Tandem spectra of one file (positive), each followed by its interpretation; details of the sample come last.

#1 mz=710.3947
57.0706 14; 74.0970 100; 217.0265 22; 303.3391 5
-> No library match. Formula: undetermined. Low-mass fragments fit 74.0970 C4H12N+, 57.0706 C4H9+. It comes off at 10.8 min.

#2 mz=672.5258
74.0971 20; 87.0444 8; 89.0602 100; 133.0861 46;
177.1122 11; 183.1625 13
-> Likely CCCCCCCCCCCCCCOCCOCCOCCOCCOCCOCCOCCOCCOCCOCCO or a close isomer (C34H70O11, [M+NH4]+). Likely class: Organooxygen compounds. (p = 0.75). It comes off at 10.8 min.
Peak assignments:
- 177.1122 = C8H17O4+
- 133.0861 = C6H13O3+
- 89.0602 = C4H9O2+
- 87.0444 = C4H7O2+
Candidates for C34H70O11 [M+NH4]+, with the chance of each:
- CCCCCCCCCCCCCCOCCOCCOCCOCCOCCOCCOCCOCCOCCOCCO (0.75)
- other (0.25)

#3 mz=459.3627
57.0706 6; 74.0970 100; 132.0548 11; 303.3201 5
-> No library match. Formula: undetermined. Low-mass fragments fit 74.0970 C4H12N+, 57.0706 C4H9+. It comes off at 10.8 min.

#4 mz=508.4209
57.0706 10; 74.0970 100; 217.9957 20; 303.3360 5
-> Best ion formula, uncertain: C27H58NO7+. This ion alone may not settle the call. (p = 0.64). It comes off at 10.8 min.
Peak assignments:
- 74.0970 = C4H12N+
- 57.0706 = C4H9+

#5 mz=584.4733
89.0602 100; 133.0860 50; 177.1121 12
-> [M+NH4]+ of C30H62O9; a weak lead is CCCCCCCCCCCCCCOCCOCCOCCOCCOCCOCCOCCOCCO or something close to it. (p = 0.60). It comes off at 10.8 min.
Peak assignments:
- 177.1121 = C8H17O4+
- 133.0860 = C6H13O3+
- 89.0602 = C4H9O2+
Candidates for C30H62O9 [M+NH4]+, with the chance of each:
- CCCCCCCCCCCCCCOCCOCCOCCOCCOCCOCCOCCOCCO (0.60)
- other (0.40)

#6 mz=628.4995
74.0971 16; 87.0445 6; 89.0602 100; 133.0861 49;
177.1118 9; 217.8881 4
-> [M+NH4]+ of C32H66O10; a weak lead is CCCCCCCCCCCCCCOCCOCCOCCOCCOCCOCCOCCOCCOCCO or something close to it. (p = 0.64). It comes off at 10.8 min.
Peak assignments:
- 177.1118 = C8H17O4+
- 133.0861 = C6H13O3+
- 89.0602 = C4H9O2+
- 87.0445 = C4H7O2+
Candidates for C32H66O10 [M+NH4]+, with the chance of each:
- CCCCCCCCCCCCCCOCCOCCOCCOCCOCCOCCOCCOCCOCCO (0.64)
- other (0.36)

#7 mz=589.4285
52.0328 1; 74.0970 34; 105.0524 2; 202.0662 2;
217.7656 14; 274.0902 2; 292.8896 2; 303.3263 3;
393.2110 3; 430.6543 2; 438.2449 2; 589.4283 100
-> The ion is C30H62NaO9+. This ion alone may not settle the call. It comes off at 10.8 min.

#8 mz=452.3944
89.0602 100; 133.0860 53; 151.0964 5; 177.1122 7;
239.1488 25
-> Likely CCCCCCCCCCCCCCOCCOCCOCCOCCOCCO or a close isomer (C24H50O6, [M+NH4]+). (p = 0.75). It comes off at 10.9 min.
Peak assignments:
- 239.1488 = C10H23O6+
- 151.0964 = C6H15O4+
Candidates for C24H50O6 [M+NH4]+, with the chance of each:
- CCCCCCCCCCCCCCOCCOCCOCCOCCOCCO (0.75)
- other (0.25)

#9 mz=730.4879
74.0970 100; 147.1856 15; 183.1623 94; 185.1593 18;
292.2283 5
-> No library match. Tentative formulas, best first: C42H68NO9+ 0.29. Low-mass fragments fit 74.0970 C4H12N+. It comes off at 10.9 min.

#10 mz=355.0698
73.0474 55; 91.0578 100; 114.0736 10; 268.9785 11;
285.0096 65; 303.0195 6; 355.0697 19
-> Reads as siloxane background ion. (p = 0.95). It comes off at 10.9 min.

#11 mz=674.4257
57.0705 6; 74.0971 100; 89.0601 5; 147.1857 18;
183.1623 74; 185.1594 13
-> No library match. Tentative formulas, best first: C38H60NO9+ 0.32. Low-mass fragments fit 74.0971 C4H12N+, 57.0705 C4H9+. It comes off at 10.9 min.

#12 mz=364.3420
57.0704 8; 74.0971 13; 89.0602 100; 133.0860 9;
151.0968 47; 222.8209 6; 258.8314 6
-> Ion C20H46NO4+, likely [M+NH4]+ of C20H42O4; structure open. (p = 0.77). It comes off at 10.9 min.
Peak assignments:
- 151.0968 = C6H15O4+
- 57.0704 = C4H9+
Candidates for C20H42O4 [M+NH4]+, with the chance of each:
- 2-[2-(2-tetradecoxyethoxy)ethoxy]ethanol, CCCCCCCCCCCCCCOCCOCCOCCO (0.51)
- 2-[2-(2-tetradecan-2-yloxyethoxy)ethoxy]ethanol, CCCCCCCCCCCCC(C)OCCOCCOCCO (0.05)
- other (0.44)

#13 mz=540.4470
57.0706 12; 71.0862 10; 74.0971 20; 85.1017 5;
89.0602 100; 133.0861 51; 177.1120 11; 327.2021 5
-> [M+NH4]+ of C28H58O8; a weak lead is CCCCCCCCCCCCCCOCCOCCOCCOCCOCCOCCOCCO or something close to it. (p = 0.58). It comes off at 10.9 min.
Peak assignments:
- 327.2021 = C14H31O8+
- 85.1017 = C6H13+
- 71.0862 = C5H11+
- 57.0706 = C4H9+
Candidates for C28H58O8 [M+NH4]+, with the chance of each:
- CCCCCCCCCCCCCCOCCOCCOCCOCCOCCOCCOCCO (0.58)
- other (0.42)

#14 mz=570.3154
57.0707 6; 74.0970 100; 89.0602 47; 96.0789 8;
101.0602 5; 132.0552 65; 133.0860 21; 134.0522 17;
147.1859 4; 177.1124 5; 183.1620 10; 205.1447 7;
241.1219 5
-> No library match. Formula: undetermined. Low-mass fragments fit 133.0860 C6H13O3+, 101.0602 C5H9O2+, 89.0602 C4H9O2+, 74.0970 C4H12N+. It comes off at 10.9 min.

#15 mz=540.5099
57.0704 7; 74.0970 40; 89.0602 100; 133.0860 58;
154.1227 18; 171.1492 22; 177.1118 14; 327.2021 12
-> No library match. Formula: undetermined. Low-mass fragments fit 154.1227 C9H16NO+, 133.0860 C6H13O3+, 89.0602 C4H9O2+, 74.0970 C4H12N+, 57.0704 C4H9+. It comes off at 11.0 min.

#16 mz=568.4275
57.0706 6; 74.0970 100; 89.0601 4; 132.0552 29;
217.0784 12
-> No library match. Formula: undetermined. Low-mass fragments fit 74.0970 C4H12N+, 57.0706 C4H9+. It comes off at 11.0 min.

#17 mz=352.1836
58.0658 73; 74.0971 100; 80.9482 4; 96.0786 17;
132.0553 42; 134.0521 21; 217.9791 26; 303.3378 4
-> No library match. Formula: undetermined. Low-mass fragments fit 74.0971 C4H12N+, 58.0658 C3H8N+. It comes off at 11.0 min.

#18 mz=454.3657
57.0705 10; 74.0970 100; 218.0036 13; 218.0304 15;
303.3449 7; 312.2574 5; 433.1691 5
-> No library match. Formula: undetermined. Low-mass fragments fit 74.0970 C4H12N+, 57.0705 C4H9+. It comes off at 11.0 min.

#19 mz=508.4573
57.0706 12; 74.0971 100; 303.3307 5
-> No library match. Formula: undetermined. Low-mass fragments fit 74.0971 C4H12N+, 57.0706 C4H9+. It comes off at 11.0 min.

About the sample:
Source given for the study: environmental samples
Acquired on: Q Exactive
Preparation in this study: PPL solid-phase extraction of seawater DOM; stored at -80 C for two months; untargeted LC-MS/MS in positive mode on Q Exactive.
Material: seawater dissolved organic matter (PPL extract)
Depth: 50m
Method: LC-MS/MS positive mode, Q Exactive
Setting: shipboard incubation experiment
Study: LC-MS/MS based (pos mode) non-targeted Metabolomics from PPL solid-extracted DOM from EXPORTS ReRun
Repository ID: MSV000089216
